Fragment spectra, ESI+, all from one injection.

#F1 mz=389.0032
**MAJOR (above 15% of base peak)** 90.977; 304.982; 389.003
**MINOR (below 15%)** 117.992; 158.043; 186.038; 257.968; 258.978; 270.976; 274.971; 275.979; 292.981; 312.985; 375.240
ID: Likely inorganic or metal-containing ion. It comes off at 50 s.

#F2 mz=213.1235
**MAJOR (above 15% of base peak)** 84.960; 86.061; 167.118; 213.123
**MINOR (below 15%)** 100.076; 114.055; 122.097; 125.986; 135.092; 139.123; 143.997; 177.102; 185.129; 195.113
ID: Neutral losses: H2O to 195.113, CO to 185.129, CH2O2 to 167.118, C2H2O3 to 139.123. Ion C10H17N2O3+, likely [M+H]+ of C10H16N2O3; structure open. Class: Carboxylic acids and derivatives. It comes off at 99 s.
Possible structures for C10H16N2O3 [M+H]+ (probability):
- CC(C)C1NC(=O)C2CC(O)CN2C1=O, p=0.16
- CC(C)C1NC(=O)C2C(O)CCN2C1=O, p=0.06
- CC(C)C1N=C(O)C2CCC(O)N2C1=O (in silico), p=0.04
- staphyloamide B, CC(C)C1NC(=O)C2(O)CCCN2C1=O, p=0.03
- other, p=0.71

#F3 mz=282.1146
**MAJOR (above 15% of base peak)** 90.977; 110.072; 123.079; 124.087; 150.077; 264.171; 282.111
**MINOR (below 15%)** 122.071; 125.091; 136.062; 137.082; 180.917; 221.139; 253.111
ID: By mass alone: 150.077 C6H8N5+, 137.082 C6H9N4+. No confident formula. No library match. It comes off at 49 s.

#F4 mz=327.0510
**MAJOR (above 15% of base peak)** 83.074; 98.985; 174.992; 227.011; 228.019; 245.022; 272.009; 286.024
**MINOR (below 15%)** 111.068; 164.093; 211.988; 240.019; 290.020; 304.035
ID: By mass alone: 164.093 C7H10N5+. No confident formula. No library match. It comes off at 62 s.

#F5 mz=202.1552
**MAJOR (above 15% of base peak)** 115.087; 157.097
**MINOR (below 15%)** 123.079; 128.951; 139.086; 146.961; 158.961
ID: Neutral losses: C2H7N to 157.097. Ion C9H20N3O2+, likely [M+H]+ of C9H19N3O2; structure open. It comes off at 65 s.

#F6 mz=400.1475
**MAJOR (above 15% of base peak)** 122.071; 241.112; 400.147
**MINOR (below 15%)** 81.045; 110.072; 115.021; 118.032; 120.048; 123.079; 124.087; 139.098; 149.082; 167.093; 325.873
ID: By mass alone: 167.093 C7H11N4O+, 122.071 C6H8N3+, 81.045 C4H5N2+. No confident formula. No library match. It comes off at 97 s.

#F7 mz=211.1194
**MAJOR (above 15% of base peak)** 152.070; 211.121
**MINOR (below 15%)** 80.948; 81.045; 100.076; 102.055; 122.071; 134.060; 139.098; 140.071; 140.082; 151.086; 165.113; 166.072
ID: Neutral losses: CH2O2 to 165.113. By mass alone: 152.070 C8H10NO2+, 139.098 C6H11N4+, 122.071 C6H8N3+. Tentative formulas, best first: C9H15N4O2+ 0.41. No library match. It comes off at 51 s.

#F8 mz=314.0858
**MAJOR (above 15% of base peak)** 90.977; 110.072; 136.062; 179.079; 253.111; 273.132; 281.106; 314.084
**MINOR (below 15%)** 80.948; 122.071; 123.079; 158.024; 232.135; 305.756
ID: By mass alone: 136.062 C5H6N5+, 122.071 C6H8N3+, 110.072 C5H8N3+. Commonly read as 136.062 (protonated adenine), 110.072 (histidine immonium), though other structures fit. No confident formula. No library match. It comes off at 50 s.

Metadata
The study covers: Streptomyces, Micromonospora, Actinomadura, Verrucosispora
Instrument: Q Exactive
Study design: Marine actinomycete strains isolated from sediments were cultured under identical conditions and their ethyl acetate crude extracts profiled by untargeted LC-MS/MS. The study compares metabolite profiles across strains and genera to assess the influence of taxonomy.
Method: Q Exactive, C18, positive mode
Strain: PTE-077
Extract: ethyl acetate
Medium: medium A1
Time: 7 days
Material: bacterial culture crude extract
Dataset: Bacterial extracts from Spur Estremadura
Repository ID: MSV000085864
